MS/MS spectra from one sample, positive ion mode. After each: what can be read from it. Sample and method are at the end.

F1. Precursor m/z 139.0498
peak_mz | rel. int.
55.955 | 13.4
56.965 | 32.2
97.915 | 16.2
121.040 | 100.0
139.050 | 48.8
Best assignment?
C6H7N2O2+; most likely C6H6N2O2 as [M+H]+. No structure assigned. The spectrum may be mixed. Retention 178 s. CE 35.
Structure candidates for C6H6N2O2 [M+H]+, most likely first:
0.32 Urocanic acid, O=C(O)C=Cc1cnc[nH]1
0.12 2-aminonicotinic acid, Nc1ncccc1C(=O)O
0.10 Nicoxamat, O=C(NO)c1cccnc1
0.46 other
Peaks:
139.050 C6H7N2O2+ (precursor)
121.040 C6H5N2O+ (H2O lost)

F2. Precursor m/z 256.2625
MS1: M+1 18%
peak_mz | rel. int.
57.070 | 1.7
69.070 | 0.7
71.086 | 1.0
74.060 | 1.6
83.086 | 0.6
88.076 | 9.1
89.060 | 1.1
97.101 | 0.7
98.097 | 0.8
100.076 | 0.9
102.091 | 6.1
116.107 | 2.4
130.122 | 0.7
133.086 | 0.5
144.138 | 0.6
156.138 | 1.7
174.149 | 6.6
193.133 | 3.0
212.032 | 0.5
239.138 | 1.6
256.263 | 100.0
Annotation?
[M+H]+ of C16H33NO; probably Palmitamide, CCCCCCCCCCCCCCCC(N)=O or a near isomer. Class: Fatty Acyls. Retention 136 s. CE 35.
Structure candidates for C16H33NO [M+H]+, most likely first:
0.88 Palmitamide, CCCCCCCCCCCCCCCC(N)=O
0.12 other
Peaks:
256.263 C16H34NO+ (precursor)
156.138 C9H18NO+ (C7H16 lost)
144.138 C8H18NO+ (C8H16 lost)
130.122 C7H16NO+ (C9H18 lost)
116.107 C6H14NO+ (C10H20 lost)
102.091 C5H12NO+ (C11H22 lost)
100.076 C5H10NO+ (C11H24 lost)
98.097 C6H12N+ (C10H22O lost)
97.101 C7H13+ (C9H21NO lost)
88.076 C4H10NO+ (C12H24 lost)
83.086 C6H11+ (C10H23NO lost)
74.060 C3H8NO+ (C13H26 lost)
71.086 C5H11+ (C11H23NO lost)
69.070 C5H9+ (C11H25NO lost)
57.070 C4H9+ (C12H25NO lost)

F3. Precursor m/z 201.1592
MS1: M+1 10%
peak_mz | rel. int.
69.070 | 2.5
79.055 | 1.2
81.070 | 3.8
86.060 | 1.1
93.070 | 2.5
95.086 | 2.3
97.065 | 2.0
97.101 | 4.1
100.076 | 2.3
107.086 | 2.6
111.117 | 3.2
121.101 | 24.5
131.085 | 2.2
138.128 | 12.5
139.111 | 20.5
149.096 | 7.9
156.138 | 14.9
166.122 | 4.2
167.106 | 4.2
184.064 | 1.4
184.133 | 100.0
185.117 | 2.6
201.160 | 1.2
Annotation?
[M+H]+ of C10H20N2O2; best candidate, uncertain: decanediamide, NC(=O)CCCCCCCCC(N)=O. Class: Fatty Acyls. Retention 143 s. CE 35.
Structure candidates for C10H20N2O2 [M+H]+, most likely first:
0.63 decanediamide, NC(=O)CCCCCCCCC(N)=O
0.03 2-methylnonanediamide, CC(CCCCCCC(N)=O)C(N)=O
0.34 other
Peaks:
201.160 C10H21N2O2+ (precursor)
184.133 C10H18NO2+ (NH3 lost)
166.122 C10H16NO+ (H2O + NH3 lost)
156.138 C9H18NO+ (CH3NO lost)
139.111 C9H15O+ (CH6N2O lost)
138.128 C9H16N+ (CH5NO2 lost)
121.101 C9H13+ (CH8N2O2 lost)
97.101 C7H13+ (C3H8N2O2 lost)

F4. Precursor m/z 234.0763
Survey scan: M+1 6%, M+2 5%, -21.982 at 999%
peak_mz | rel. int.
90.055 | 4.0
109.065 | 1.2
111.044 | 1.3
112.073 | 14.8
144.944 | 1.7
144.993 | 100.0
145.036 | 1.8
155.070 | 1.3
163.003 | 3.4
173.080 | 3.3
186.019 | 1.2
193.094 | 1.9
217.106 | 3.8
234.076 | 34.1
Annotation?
C7H17NNaO4S+; most likely C7H17NO4S as [M+Na]+. No structure assigned. Class: Organic sulfonic acids and derivatives. Retention 143 s. CE 35.
Structure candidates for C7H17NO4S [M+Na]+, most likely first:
0.32 C[N+](C)(CCO)CCCS(=O)(=O)[O-]
0.68 other
Peaks:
234.076 C7H17NNaO4S+ (precursor)
144.993 C3H6NaO3S+ (C4H11NO lost)
112.073 C4H11NNaO+ (C3H6O3S lost)

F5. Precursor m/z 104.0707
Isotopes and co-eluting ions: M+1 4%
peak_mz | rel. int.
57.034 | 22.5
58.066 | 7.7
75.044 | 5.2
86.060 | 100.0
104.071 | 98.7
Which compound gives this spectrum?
Tentatively 3-aminoisobutanoic acid, CC(CN)C(=O)O or a related isomer (C4H9NO2, [M+H]+). Retention 146 s. CE 35.
Structure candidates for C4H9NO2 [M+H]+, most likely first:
0.40 3-aminoisobutanoic acid, CC(CN)C(=O)O
0.60 other
Peaks:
104.071 C4H10NO2+ (precursor)
86.060 C4H8NO+ (H2O lost)
75.044 C3H7O2+ (CH3N lost)
58.066 C3H8N+ (CH2O2 lost)
57.034 C3H5O+ (CH5NO lost)

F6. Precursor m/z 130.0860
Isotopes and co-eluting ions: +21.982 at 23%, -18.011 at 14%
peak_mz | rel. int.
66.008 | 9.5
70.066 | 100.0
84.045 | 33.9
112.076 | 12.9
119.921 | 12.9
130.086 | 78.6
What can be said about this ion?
C6H12NO2+; most likely C6H11NO2 as [M+H]+. No structure assigned. Retention 142 s. CE 35.
Structure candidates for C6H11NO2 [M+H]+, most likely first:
0.07 2-(1-methylazetidin-2-yl)acetic acid, CN1CCC1CC(=O)O
0.05 O=C(O)CC1CCCN1
0.03 1-(2-hydroxypyrrolidin-1-yl)ethanone, CC(=O)N1CCCC1O
0.85 other
Peaks:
130.086 C6H12NO2+ (precursor)
112.076 C6H10NO+ (H2O lost)
84.045 C4H6NO+ (C2H6O lost)
70.066 C4H8N+ (C2H4O2 lost)

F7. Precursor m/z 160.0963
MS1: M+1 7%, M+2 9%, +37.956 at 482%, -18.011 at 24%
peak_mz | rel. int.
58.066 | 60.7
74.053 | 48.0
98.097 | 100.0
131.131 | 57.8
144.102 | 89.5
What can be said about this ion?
The ion is C7H14NO3+. Retention 152 s. CE 35.

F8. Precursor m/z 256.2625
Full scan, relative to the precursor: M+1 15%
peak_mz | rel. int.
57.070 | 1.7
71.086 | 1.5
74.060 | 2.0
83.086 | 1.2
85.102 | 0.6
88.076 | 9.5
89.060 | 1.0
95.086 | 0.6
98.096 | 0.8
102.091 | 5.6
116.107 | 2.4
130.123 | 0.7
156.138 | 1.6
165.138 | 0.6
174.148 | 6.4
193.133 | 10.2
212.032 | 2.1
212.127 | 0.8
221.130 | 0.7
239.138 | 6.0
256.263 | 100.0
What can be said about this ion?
[M+H]+ of C16H33NO; probably Palmitamide, CCCCCCCCCCCCCCCC(N)=O or a near isomer. Retention 159 s. CE 35.

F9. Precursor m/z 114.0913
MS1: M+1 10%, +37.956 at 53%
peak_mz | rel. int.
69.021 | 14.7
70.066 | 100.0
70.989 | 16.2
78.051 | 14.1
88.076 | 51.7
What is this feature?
C6H12NO+; most likely C6H11NO as [M+H]+. No structure assigned. Retention 149 s. CE 35.
Structure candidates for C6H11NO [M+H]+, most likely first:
0.16 2,4,5-trimethyl-2,5-dihydro-1,3-oxazole, CC1=NC(C)OC1C
0.84 other
Peaks:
88.076 C4H10NO+ (C2H2 lost)
70.066 C4H8N+ (C2H4O lost)

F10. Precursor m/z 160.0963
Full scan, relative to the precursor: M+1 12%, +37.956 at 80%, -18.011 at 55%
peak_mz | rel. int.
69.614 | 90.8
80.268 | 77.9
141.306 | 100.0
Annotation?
Best ion formula, uncertain: C7H14NO3+. This scan alone may not settle the call. Much of the strong signal is not assigned to this ion. Retention 175 s. CE 35.

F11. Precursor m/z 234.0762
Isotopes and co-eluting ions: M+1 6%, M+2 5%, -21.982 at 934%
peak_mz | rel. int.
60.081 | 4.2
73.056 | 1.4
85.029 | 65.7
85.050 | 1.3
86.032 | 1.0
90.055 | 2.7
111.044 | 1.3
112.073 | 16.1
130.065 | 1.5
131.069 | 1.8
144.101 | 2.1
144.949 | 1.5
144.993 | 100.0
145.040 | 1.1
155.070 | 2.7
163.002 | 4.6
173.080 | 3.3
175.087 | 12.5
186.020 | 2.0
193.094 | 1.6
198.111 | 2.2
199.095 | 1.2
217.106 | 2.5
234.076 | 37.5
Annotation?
[M+Na]+ of C7H17NO4S; best candidate, uncertain: C[N+](C)(CCO)CCCS(=O)(=O)[O-]. Class: Organic sulfonic acids and derivatives. Retention 165 s. CE 35.
Structure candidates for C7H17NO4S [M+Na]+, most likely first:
0.57 C[N+](C)(CCO)CCCS(=O)(=O)[O-]
0.43 other
Peaks:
234.076 C7H17NNaO4S+ (precursor)
163.002 C3H8NaO4S+ (C4H9N lost)
144.993 C3H6NaO3S+ (C4H11NO lost)
112.073 C4H11NNaO+ (C3H6O3S lost)
85.029 C4H5O2+ (C3H12NNaO2S lost)
60.081 C3H10N+ (C4H7NaO4S lost)

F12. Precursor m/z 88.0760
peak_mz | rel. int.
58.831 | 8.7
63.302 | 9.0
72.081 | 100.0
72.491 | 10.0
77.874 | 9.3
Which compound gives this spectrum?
The ion is C4H10NO+. This scan alone may not settle the call. Retention 168 s. CE 35.

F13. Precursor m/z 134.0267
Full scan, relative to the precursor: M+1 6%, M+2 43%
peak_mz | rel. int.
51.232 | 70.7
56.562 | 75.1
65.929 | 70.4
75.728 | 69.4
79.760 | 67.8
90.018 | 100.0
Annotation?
Best ion formula, uncertain: C4H8NO2S+. This scan alone may not settle the call. Much of the strong signal is not assigned to this ion. Retention 188 s. CE 35.

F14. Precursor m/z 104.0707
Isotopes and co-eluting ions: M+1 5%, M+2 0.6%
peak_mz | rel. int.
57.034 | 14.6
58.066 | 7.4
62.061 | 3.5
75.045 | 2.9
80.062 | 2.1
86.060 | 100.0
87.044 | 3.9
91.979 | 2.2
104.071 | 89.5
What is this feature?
Tentatively 3-aminoisobutanoic acid, CC(CN)C(=O)O or a related isomer (C4H9NO2, [M+H]+). Retention 168 s. CE 35.
Structure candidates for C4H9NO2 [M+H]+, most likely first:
0.40 3-aminoisobutanoic acid, CC(CN)C(=O)O
0.60 other
Peaks:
104.071 C4H10NO2+ (precursor)
86.060 C4H8NO+ (H2O lost)
58.066 C3H8N+ (CH2O2 lost)
57.034 C3H5O+ (CH5NO lost)

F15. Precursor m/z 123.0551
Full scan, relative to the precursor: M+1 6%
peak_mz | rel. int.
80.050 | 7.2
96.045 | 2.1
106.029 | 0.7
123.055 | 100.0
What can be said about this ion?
[M+H]+ of C6H6N2O, probably Nicotinamide, NC(=O)c1cccnc1. Class: Pyridines and derivatives. Retention 171 s. CE 35.
Structure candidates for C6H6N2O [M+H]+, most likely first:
0.90 Nicotinamide, NC(=O)c1cccnc1
0.03 Isonicotinamide, NC(=O)c1ccncc1
0.07 other
Peaks:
123.055 C6H7N2O+ (precursor)
106.029 C6H4NO+ (NH3 lost)
96.045 C5H6NO+ (HCN lost)
80.050 C5H6N+ (HNCO lost)

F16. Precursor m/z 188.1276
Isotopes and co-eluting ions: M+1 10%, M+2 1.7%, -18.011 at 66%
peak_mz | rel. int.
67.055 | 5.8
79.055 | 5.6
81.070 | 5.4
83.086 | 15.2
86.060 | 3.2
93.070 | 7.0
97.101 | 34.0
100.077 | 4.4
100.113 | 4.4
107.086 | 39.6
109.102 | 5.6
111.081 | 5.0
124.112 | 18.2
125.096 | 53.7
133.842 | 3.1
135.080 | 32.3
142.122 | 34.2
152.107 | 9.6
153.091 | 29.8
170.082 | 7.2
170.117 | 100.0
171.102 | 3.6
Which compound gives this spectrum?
[M+H]+ of C9H17NO3; best candidate, uncertain: 9-amino-9-oxononanoic acid, NC(=O)CCCCCCCC(=O)O. Class: Fatty Acyls. Retention 172 s. CE 35.
Structure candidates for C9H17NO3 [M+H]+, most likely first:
0.53 9-amino-9-oxononanoic acid, NC(=O)CCCCCCCC(=O)O
0.07 8-amino-7-oxononanoic acid, CC(N)C(=O)CCCCCC(=O)O
0.05 8-amino-2-methyl-8-oxooctanoic acid, CC(CCCCCC(N)=O)C(=O)O
0.35 other
Peaks:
170.117 C9H16NO2+ (H2O lost)
153.091 C9H13O2+ (H2O + NH3 lost)
152.107 C9H14NO+ (2 H2O lost)
142.122 C8H16NO+ (CH2O2 lost)
135.080 C9H11O+ (2 H2O + NH3 lost)
125.096 C8H13O+ (CH5NO2 lost)
124.112 C8H14N+ (CH2O2 + H2O lost)
111.081 C7H11O+ (C2H7NO2 lost)
109.102 C8H13+ (CH5NO3 lost)
107.086 C8H11+ (CH7NO3 lost)
100.113 C6H14N+ (C3H4O3 lost)
100.077 C5H10NO+ (C4H8O2 lost)
97.101 C7H13+ (C2H5NO3 lost)
93.070 C7H9+ (C2H9NO3 lost)
83.086 C6H11+ (C3H7NO3 lost)
81.070 C6H9+ (C3H9NO3 lost)
79.055 C6H7+ (C3H11NO3 lost)
67.055 C5H7+ (C4H11NO3 lost)

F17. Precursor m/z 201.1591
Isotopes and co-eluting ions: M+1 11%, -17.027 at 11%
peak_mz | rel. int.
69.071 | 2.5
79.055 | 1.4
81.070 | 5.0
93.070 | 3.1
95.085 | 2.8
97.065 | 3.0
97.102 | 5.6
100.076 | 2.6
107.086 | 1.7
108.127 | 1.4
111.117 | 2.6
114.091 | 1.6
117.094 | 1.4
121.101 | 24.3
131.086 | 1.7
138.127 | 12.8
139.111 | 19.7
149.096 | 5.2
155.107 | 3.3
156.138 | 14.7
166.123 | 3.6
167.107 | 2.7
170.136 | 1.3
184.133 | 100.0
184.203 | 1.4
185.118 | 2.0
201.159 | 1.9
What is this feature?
[M+H]+ of C10H20N2O2; best candidate, uncertain: decanediamide, NC(=O)CCCCCCCCC(N)=O. Class: Fatty Acyls. Retention 165 s. CE 35.
Structure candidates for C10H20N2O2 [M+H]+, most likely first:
0.63 decanediamide, NC(=O)CCCCCCCCC(N)=O
0.03 2-methylnonanediamide, CC(CCCCCCC(N)=O)C(N)=O
0.34 other
Peaks:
201.159 C10H21N2O2+ (precursor)
184.133 C10H18NO2+ (NH3 lost)
156.138 C9H18NO+ (CH3NO lost)
139.111 C9H15O+ (CH6N2O lost)
138.127 C9H16N+ (CH5NO2 lost)
121.101 C9H13+ (CH8N2O2 lost)
97.102 C7H13+ (C3H8N2O2 lost)
81.070 C6H9+ (C4H12N2O2 lost)

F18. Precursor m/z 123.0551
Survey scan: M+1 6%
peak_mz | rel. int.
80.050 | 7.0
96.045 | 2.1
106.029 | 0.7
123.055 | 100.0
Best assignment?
[M+H]+ of C6H6N2O, probably Nicotinamide, NC(=O)c1cccnc1. Class: Pyridines and derivatives. Retention 149 s. CE 35.
Structure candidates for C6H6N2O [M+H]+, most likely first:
0.89 Nicotinamide, NC(=O)c1cccnc1
0.03 Isonicotinamide, NC(=O)c1ccncc1
0.08 other
Peaks:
123.055 C6H7N2O+ (precursor)
106.029 C6H4NO+ (NH3 lost)
96.045 C5H6NO+ (HCN lost)
80.050 C5H6N+ (HNCO lost)

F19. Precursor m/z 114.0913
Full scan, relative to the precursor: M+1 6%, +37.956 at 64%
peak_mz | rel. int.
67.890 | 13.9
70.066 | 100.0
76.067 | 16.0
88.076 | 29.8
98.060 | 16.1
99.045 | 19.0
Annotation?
The ion is C6H12NO+. Retention 175 s. CE 35.
Structure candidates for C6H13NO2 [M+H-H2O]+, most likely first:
0.26 4-(2-Hydroxyethyl)morpholine, OCCN1CCOCC1
0.74 other
Peaks:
98.060 C5H8NO+ (CH4 lost)
88.076 C4H10NO+ (C2H2 lost)
70.066 C4H8N+ (C2H4O lost)

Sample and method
Organism or sample type: Mus musculus
Mass spectrometer: Thermo Q Exactive Orbitrap
Material: fetal brain
Treatment: 13C-glucose infusion of dam for 3 hours
Genotype: wild type dam
Health: normal pregnancy (euglycemic)
Time: embryonic day 18
This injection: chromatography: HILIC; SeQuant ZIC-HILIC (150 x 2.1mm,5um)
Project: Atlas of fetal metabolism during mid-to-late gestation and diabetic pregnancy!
